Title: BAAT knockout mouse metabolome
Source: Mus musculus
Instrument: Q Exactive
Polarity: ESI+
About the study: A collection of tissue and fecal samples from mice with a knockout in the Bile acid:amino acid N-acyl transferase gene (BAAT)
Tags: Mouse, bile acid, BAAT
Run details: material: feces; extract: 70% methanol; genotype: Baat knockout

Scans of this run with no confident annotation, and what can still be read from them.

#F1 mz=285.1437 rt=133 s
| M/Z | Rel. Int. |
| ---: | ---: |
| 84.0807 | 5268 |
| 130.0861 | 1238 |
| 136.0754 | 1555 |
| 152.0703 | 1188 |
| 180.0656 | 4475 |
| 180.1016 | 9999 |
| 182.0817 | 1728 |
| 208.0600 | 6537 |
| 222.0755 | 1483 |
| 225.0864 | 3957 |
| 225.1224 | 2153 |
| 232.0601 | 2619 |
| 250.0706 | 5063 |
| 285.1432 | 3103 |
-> C13H21N2O5+; most likely C13H20N2O5 as [M+H]+. No structure assigned. Likely class: Carboxylic acids and derivatives. Estimated probability 0.86.
Peak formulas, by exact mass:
- 285.1432 C13H21N2O5+ precursor
- 225.1224 C11H17N2O3+ (loss of C2H4O2)
- 225.0864 C10H13N2O4+ (loss of C3H8O)
- 222.0755 C11H12NO4+ (loss of C2H9NO)
- 208.0600 C10H10NO4+ (loss of C3H11NO)
- 182.0817 C9H12NO3+ (loss of C4H9NO2)
- 180.1016 C10H14NO2+ (loss of C3H7NO3)
- 180.0656 C9H10NO3+ (loss of C4H11NO2)
- 152.0703 C8H10NO2+ (loss of C5H11NO3)
- 136.0754 C8H10NO+ (loss of C5H11NO4)
- 130.0861 C6H12NO2+ (loss of C7H9NO3)
- 84.0807 C5H10N+
Ranked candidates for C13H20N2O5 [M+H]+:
- CC(=O)NC(CCCCNC=C1CCOC1=O)C(=O)O (in silico): 13%
- not listed: 87%

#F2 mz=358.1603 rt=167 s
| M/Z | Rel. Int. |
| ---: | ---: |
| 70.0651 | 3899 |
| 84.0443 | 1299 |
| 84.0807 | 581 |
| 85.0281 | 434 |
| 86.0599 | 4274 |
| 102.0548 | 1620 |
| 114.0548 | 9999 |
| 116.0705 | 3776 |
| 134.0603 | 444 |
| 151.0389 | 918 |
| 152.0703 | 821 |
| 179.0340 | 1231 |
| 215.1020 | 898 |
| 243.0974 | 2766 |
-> Tentative composition C15H24N3O7+. This ion alone may not settle the call. Estimated probability 0.80.
Peak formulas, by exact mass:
- 243.0974 C10H15N2O5+ (loss of C5H9NO2)
- 215.1020 C9H15N2O4+ (loss of C6H9NO3)
- 179.0340 C9H7O4+ (loss of C6H17N3O3)
- 152.0703 C8H10NO2+
- 151.0389 C8H7O3+
- 134.0603 C8H8NO+
- 116.0705 C5H10NO2+
- 114.0548 C5H8NO2+
- 102.0548 C4H8NO2+
- 86.0599 C4H8NO+
- 85.0281 C4H5O2+
- 84.0807 C5H10N+
- 84.0443 C4H6NO+
- 70.0651 C4H8N+

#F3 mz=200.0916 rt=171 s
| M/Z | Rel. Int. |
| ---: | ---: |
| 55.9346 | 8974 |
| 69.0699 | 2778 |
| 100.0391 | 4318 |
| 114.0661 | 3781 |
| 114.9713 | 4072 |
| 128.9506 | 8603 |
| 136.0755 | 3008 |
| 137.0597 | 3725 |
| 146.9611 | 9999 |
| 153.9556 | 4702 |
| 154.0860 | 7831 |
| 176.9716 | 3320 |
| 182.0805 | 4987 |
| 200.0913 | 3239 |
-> Tentative composition C9H14NO4+. This ion alone may not settle the call.

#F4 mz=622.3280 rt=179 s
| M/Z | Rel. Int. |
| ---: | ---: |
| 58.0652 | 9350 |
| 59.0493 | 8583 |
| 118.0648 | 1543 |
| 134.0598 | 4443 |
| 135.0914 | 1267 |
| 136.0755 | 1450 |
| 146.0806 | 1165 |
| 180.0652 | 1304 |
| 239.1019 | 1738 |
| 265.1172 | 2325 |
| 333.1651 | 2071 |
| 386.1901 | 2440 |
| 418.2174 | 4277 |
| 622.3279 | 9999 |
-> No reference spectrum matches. No formula scored well. Low-mass fragments fit 146.0806 C6H12NO3+, 136.0755 C8H10NO+, 135.0914 C8H11N2+, 118.0648 C8H8N+, 59.0493 C3H7O+, 58.0652 C3H8N+. Possible markers: 136.0755 (tyrosine immonium).

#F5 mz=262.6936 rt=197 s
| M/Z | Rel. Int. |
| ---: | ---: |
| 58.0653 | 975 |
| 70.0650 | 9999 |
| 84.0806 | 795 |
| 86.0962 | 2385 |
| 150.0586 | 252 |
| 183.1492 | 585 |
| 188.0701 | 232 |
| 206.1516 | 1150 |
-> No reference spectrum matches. No formula scored well. Low-mass fragments fit 58.0653 C3H8N+.

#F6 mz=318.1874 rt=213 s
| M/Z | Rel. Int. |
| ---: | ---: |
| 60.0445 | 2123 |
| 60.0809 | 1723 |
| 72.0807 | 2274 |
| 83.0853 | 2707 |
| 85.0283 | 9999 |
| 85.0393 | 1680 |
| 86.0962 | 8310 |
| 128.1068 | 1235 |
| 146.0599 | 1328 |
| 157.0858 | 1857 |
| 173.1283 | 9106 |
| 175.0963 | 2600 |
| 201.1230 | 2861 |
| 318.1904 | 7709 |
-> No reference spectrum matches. No formula scored well. Low-mass fragments fit 128.1068 C7H14NO+, 86.0962 C5H12N+, 85.0393 C3H5N2O+, 85.0283 C4H5O2+, 83.0853 C6H11+, 72.0807 C4H10N+, 60.0809 C3H10N+, 60.0445 C2H6NO+. Possible markers: 86.0962 (leucine or isoleucine immonium), 85.0283 (the acylcarnitine marker).

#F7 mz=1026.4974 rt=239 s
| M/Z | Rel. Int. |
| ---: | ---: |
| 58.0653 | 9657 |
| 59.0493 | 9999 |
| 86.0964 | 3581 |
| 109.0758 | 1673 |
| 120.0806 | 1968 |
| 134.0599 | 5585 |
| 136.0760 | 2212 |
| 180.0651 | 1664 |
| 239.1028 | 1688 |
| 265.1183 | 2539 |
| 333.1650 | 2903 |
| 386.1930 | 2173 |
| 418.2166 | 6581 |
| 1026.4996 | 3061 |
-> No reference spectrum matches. No formula scored well. Low-mass fragments fit 136.0760 C8H10NO+, 120.0806 C8H10N+, 109.0758 C6H9N2+, 86.0964 C5H12N+, 59.0493 C3H7O+, 58.0653 C3H8N+. Possible markers: 136.0760 (tyrosine immonium), 120.0806 (phenylalanine immonium), 86.0964 (leucine or isoleucine immonium).

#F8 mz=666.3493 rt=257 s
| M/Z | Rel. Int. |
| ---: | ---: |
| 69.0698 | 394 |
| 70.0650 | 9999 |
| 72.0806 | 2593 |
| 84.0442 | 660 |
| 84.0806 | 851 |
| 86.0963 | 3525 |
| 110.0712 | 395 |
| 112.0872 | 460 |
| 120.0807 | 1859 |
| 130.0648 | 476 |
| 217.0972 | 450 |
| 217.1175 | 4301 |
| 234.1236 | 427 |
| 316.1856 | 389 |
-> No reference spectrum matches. No formula scored well. Low-mass fragments fit 120.0807 C8H10N+, 86.0963 C5H12N+, 84.0806 C5H10N+, 84.0442 C4H6NO+, 72.0806 C4H10N+, 70.0650 C4H8N+. Possible markers: 120.0807 (phenylalanine immonium), 86.0963 (leucine or isoleucine immonium), 70.0650 (proline immonium).

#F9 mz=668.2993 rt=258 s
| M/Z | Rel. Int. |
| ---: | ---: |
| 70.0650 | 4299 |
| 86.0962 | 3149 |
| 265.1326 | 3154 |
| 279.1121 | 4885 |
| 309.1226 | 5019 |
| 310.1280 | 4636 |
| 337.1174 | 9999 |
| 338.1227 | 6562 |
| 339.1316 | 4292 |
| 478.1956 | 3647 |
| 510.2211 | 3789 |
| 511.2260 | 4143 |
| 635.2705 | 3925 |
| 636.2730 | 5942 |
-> C34H43N4O10+; most likely C34H42N4O10 as [M+H]+. No structure assigned. What was isolated is the M+1 isotope of that ion. Estimated probability 0.87.

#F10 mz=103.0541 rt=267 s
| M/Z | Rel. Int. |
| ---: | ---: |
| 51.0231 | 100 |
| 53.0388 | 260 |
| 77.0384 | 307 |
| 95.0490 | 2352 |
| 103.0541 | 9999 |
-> The ion is C8H7+.

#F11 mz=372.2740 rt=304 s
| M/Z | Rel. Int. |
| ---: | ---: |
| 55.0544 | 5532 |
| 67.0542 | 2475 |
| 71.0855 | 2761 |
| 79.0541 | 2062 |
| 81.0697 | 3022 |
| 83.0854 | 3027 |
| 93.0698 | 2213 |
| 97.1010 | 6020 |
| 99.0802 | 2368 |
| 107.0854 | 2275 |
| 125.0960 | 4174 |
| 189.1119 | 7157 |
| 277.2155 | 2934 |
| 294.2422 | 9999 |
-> C20H38NO5+; most likely C20H37NO5 as [M+H]+. No structure assigned. Estimated probability 0.79.
Peak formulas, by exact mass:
- 294.2422 C18H32NO2+ (loss of C2H6O3)
- 277.2155 C18H29O2+ (loss of C2H9NO3)
- 189.1119 C9H17O4+ (loss of C11H21NO)
- 125.0960 C8H13O+
- 107.0854 C8H11+
- 99.0802 C6H11O+
- 97.1010 C7H13+
- 93.0698 C7H9+
- 83.0854 C6H11+
- 81.0697 C6H9+
- 79.0541 C6H7+
- 71.0855 C5H11+
- 67.0542 C5H7+
- 55.0544 C4H7+

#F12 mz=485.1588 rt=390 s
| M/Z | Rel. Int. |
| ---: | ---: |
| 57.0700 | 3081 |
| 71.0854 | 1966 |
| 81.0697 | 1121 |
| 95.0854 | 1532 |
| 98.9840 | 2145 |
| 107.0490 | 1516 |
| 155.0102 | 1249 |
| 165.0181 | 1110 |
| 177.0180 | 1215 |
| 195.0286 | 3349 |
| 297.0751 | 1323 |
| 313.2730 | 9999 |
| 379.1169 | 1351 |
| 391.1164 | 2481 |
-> C29H25O7+; most likely C29H24O7 as [M+H]+. No structure assigned. Likely class: Diarylheptanoids. Estimated probability 0.95.
Peak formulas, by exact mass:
- 391.1164 C23H19O6+ (loss of C6H6O)
- 379.1169 C22H19O6+ (loss of C7H6O)
- 297.0751 C17H13O5+ (loss of C12H12O2)
- 195.0286 C9H7O5+
- 177.0180 C9H5O4+
- 165.0181 C8H5O4+
- 107.0490 C7H7O+
- 95.0854 C7H11+
- 81.0697 C6H9+
- 71.0854 C5H11+
- 57.0700 C4H9+

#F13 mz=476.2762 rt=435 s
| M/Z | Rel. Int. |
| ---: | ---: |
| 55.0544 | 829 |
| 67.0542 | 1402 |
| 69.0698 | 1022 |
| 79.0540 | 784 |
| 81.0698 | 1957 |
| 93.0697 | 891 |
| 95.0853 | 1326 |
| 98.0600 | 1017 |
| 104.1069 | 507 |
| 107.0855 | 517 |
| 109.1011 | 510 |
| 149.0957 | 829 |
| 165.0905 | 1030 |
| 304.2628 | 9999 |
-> [M+H]+ of C23H42NO7P; a weak lead is GP-NAE 18:3, CCC=CCC=CCC=CCCCCCCCC(=O)NCCOP(=O)(O)OCC(O)CO or something close to it. Likely class: Glycerophospholipids. Estimated probability 0.69.
Peak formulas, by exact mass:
- 304.2628 C20H34NO+ (loss of C3H9O6P)
- 165.0905 C10H13O2+
- 149.0957 C10H13O+
- 109.1011 C8H13+
- 107.0855 C8H11+
- 104.1069 C5H14NO+
- 98.0600 C5H8NO+
- 95.0853 C7H11+
- 93.0697 C7H9+
- 81.0698 C6H9+
- 79.0540 C6H7+
- 69.0698 C5H9+
- 67.0542 C5H7+
- 55.0544 C4H7+
Ranked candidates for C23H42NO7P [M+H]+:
- GP-NAE 18:3, CCC=CCC=CCC=CCCCCCCCC(=O)NCCOP(=O)(O)OCC(O)CO: 69%
- not listed: 31%

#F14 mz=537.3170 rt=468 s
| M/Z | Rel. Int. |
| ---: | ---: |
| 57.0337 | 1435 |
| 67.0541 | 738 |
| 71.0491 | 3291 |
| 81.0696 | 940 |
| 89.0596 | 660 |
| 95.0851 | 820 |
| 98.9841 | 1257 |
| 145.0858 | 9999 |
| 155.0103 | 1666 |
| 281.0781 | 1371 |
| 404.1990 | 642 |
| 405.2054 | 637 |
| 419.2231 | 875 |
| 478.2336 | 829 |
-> Tentative composition C26H50O9P+.
Peak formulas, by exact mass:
- 281.0781 C10H18O7P+
- 155.0103 C3H8O5P+
- 145.0858 C7H13O3+
- 98.9841 H4O4P+
- 95.0851 C7H11+
- 89.0596 C4H9O2+
- 81.0696 C6H9+
- 71.0491 C4H7O+
- 67.0541 C5H7+
- 57.0337 C3H5O+

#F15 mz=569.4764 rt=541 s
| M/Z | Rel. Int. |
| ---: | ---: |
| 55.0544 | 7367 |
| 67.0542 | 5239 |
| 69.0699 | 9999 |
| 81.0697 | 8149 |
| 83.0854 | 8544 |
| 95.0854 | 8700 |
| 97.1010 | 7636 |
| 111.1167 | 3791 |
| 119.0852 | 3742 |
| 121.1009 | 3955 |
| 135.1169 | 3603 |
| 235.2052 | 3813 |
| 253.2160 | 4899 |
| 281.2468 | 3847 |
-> C34H65O6+; most likely C34H64O6 as [M+H]+. No structure assigned. Estimated probability 0.85.
Peak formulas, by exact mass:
- 281.2468 C18H33O2+
- 253.2160 C16H29O2+
- 235.2052 C16H27O+
- 135.1169 C10H15+
- 121.1009 C9H13+
- 119.0852 C9H11+
- 111.1167 C8H15+
- 97.1010 C7H13+
- 95.0854 C7H11+
- 83.0854 C6H11+
- 81.0697 C6H9+
- 69.0699 C5H9+
- 67.0542 C5H7+
- 55.0544 C4H7+

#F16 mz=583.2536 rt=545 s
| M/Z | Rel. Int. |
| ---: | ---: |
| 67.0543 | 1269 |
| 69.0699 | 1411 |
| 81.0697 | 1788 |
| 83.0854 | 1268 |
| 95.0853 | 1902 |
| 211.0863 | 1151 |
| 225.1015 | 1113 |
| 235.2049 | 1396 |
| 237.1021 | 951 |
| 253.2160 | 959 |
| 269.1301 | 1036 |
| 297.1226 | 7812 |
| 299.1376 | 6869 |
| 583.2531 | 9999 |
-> Tentative composition C33H35N4O6+. Estimated probability 0.86.
Peak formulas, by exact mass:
- 583.2531 C33H35N4O6+ precursor
- 299.1376 C17H19N2O3+
- 297.1226 C17H17N2O3+
- 237.1021 C15H13N2O+
- 225.1015 C14H13N2O+
- 211.0863 C13H11N2O+
- 95.0853 C7H11+
- 83.0854 C6H11+
- 81.0697 C6H9+
- 69.0699 C5H9+
- 67.0543 C5H7+
